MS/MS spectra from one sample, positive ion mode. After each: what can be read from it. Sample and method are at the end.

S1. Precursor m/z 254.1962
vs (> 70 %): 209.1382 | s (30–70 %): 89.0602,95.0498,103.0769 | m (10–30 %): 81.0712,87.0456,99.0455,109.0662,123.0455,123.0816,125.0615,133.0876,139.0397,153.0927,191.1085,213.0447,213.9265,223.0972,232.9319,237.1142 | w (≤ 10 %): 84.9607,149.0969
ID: Tentative composition C11H28NO5+. Eluted at 1.4 min.

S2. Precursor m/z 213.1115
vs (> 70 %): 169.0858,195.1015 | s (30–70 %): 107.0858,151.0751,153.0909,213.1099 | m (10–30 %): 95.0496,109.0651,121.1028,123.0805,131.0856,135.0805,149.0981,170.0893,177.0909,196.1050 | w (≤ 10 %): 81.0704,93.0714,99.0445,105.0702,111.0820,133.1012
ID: Tentative composition C11H17O4+. This scan alone may not settle the call. Eluted at 1.4 min.
Annotated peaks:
  213.1099 = precursor
  195.1015 = C11H15O3+ loss of H2O
  177.0909 = C11H13O2+ loss of 2 H2O
  169.0858 = C9H13O3+ loss of C2H4O
  153.0909 = C9H13O2+ loss of C2H4O2
  151.0751 = C9H11O2+ loss of C2H6O2
  135.0805 = C9H11O+ loss of C2H6O3
  133.1012 = C10H13+ loss of CH4O4
  131.0856 = C10H11+ loss of CH6O4
  109.0651 = C7H9O+
  107.0858 = C8H11+
  105.0702 = C8H9+
  99.0445 = C5H7O2+
  95.0496 = C6H7O+
  81.0704 = C6H9+

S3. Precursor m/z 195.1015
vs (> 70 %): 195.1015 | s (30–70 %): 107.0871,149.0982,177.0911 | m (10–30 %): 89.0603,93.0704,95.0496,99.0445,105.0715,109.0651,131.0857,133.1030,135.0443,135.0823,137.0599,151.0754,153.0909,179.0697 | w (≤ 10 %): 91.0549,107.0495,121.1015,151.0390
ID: The ion is C11H15O3+. Eluted at 1.4 min.
Annotated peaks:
  195.1015 = precursor
  179.0697 = C10H11O3+ loss of CH4
  177.0911 = C11H13O2+ loss of H2O
  153.0909 = C9H13O2+ loss of C2H2O
  151.0754 = C9H11O2+ loss of C2H4O
  151.0390 = C8H7O3+ loss of C3H8
  137.0599 = C8H9O2+ loss of C3H6O
  135.0443 = C8H7O2+ loss of C3H8O
  131.0857 = C10H11+ loss of CH2O2 + H2O
  121.1015 = C9H13+ loss of C2H2O3
  109.0651 = C7H9O+ loss of C4H6O2
  107.0495 = C7H7O+ loss of C4H8O2
  99.0445 = C5H7O2+ loss of C6H8O
  95.0496 = C6H7O+
  93.0704 = C7H9+
  91.0549 = C7H7+

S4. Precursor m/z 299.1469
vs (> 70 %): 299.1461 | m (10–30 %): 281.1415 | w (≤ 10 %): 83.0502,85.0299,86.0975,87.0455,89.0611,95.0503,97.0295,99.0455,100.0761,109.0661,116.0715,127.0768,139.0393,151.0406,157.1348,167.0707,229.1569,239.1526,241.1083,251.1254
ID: Low-mass fragments fit 100.0761 C5H10NO+. Eluted at 1.4 min.

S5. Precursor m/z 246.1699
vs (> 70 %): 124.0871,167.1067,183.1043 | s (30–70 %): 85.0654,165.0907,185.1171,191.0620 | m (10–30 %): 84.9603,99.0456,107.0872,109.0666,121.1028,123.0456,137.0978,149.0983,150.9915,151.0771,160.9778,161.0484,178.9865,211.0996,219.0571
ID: Tentative composition C12H24NO4+. Much of the strong signal is not assigned to this ion. Eluted at 1.4 min.

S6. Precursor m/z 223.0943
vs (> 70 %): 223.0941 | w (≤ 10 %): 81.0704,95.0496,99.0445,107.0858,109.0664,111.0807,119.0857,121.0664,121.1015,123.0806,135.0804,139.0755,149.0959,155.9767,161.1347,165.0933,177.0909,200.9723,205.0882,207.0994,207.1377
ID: Tentative composition C10H16NaO4+. Eluted at 1.5 min.

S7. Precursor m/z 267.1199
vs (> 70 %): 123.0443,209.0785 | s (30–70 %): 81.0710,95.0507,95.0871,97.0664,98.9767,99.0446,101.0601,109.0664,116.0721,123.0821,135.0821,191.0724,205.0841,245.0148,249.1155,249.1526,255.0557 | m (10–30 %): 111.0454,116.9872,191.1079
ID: Low-mass fragments fit 101.0601 C5H9O2+, 99.0446 C5H7O2+. Eluted at 1.5 min.

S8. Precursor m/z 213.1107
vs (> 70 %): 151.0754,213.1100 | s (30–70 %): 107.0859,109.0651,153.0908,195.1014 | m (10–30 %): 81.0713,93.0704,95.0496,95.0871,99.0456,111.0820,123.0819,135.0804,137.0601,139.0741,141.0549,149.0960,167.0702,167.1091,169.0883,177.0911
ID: Mass differences fit H2O to 195.1014, C2H6O to 167.0702, C2H4O2 to 153.0908, CH2O2 + H2O to 149.0960. Low-mass fragments fit 149.0960 C10H13O+, 141.0549 C7H9O3+, 137.0601 C8H9O2+, 135.0804 C9H11O+, 109.0651 C7H9O+, 107.0859 C8H11+, 95.0496 C6H7O+, 93.0704 C7H9+. Eluted at 1.5 min.

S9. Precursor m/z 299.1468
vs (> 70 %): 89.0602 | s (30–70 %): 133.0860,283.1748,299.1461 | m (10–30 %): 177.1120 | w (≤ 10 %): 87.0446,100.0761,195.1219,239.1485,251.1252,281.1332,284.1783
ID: Low-mass fragments fit 133.0860 C6H13O3+, 100.0761 C5H10NO+, 89.0602 C4H9O2+. Eluted at 1.5 min.

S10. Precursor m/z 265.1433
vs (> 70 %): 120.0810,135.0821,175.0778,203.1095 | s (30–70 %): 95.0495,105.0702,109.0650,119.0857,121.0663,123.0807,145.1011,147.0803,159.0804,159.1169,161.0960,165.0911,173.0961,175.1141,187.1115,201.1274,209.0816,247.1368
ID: Mass differences fit C4H8 to 209.0816, CH2O2 + H2O to 201.1274, C6H10O4 to 119.0857. Low-mass fragments fit 159.1169 C12H15+, 145.1011 C11H13+, 120.0810 C8H10N+, 119.0857 C9H11+, 109.0650 C7H9O+, 105.0702 C8H9+, 95.0495 C6H7O+. Eluted at 1.5 min.

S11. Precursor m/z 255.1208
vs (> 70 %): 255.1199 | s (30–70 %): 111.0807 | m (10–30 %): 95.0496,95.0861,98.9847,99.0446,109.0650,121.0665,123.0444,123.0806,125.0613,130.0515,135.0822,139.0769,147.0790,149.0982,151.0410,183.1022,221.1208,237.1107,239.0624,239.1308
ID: Tentative composition C11H20NaO5+. Another ion of the same compound would help confirm this. Eluted at 1.5 min.

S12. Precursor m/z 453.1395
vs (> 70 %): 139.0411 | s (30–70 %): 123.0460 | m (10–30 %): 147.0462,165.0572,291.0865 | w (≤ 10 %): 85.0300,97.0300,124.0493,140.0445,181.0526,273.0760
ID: Tentative composition C21H25O11+. This scan alone may not settle the call. Much of the strong signal is not assigned to this ion. Eluted at 1.6 min.

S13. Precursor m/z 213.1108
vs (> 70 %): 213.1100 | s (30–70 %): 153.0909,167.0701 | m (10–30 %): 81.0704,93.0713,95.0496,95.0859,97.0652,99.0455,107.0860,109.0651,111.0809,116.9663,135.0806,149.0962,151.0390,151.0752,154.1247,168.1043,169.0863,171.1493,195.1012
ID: Mass differences fit H2O to 195.1012, C2H6O to 167.0701, C2H4O2 to 153.0909. Low-mass fragments fit 169.0863 C9H13O3+, 149.0962 C10H13O+, 135.0806 C9H11O+, 111.0809 C7H11O+, 109.0651 C7H9O+, 107.0860 C8H11+, 97.0652 C6H9O+, 95.0859 C7H11+, 95.0496 C6H7O+, 81.0704 C6H9+. Eluted at 1.6 min.

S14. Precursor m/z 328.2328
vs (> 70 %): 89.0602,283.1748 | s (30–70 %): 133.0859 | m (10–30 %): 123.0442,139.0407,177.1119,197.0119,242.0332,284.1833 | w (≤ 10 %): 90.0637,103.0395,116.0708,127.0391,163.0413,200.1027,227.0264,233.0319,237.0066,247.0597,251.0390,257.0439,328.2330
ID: Tentatively CCOCCOCCOCCOCCOCCOCCO (C14H30O7, [M+NH4]+). Likely class: Organooxygen compounds. Eluted at 1.6 min.
Chance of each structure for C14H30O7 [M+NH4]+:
  58% CCOCCOCCOCCOCCOCCOCCO
  42% something else
Annotated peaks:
  328.2330 = precursor
  283.1748 = C12H27O7+ loss of C2H7N
  177.1119 = C8H17O4+
  133.0859 = C6H13O3+
  127.0391 = C6H7O3+
  123.0442 = C7H7O2+
  103.0395 = C4H7O3+
  89.0602 = C4H9O2+

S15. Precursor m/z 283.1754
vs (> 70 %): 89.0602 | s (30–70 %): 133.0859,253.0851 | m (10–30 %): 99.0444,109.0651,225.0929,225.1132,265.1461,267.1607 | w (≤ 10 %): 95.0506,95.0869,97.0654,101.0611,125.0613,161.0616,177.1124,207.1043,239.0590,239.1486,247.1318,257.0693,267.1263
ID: [M+H]+ of C12H26O7, probably Hexaethylene glycol, OCCOCCOCCOCCOCCOCCO. Eluted at 1.7 min.
Chance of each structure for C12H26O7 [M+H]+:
  79% Hexaethylene glycol, OCCOCCOCCOCCOCCOCCO
  21% something else
Annotated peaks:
  239.1486 = C10H23O6+ loss of C2H4O
  177.1124 = C8H17O4+ from *CCOCCOCCOCCO
  133.0859 = C6H13O3+ from *CCOCCOCCO
  109.0651 = C7H9O+
  99.0444 = C5H7O2+
  97.0654 = C6H9O+
  89.0602 = C4H9O2+ from *CCOCCO

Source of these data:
Organism listed for the study: Bike
Instrument: Q Exactive
Study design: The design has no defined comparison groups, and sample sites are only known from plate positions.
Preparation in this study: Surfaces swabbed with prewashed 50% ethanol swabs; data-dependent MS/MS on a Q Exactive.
Material: swab of bike, helmet or lock surface
Extract: 50% ethanol swab
Setting: bike and helmet surfaces
Data set: Wide MS Course Human Habitat Group 1
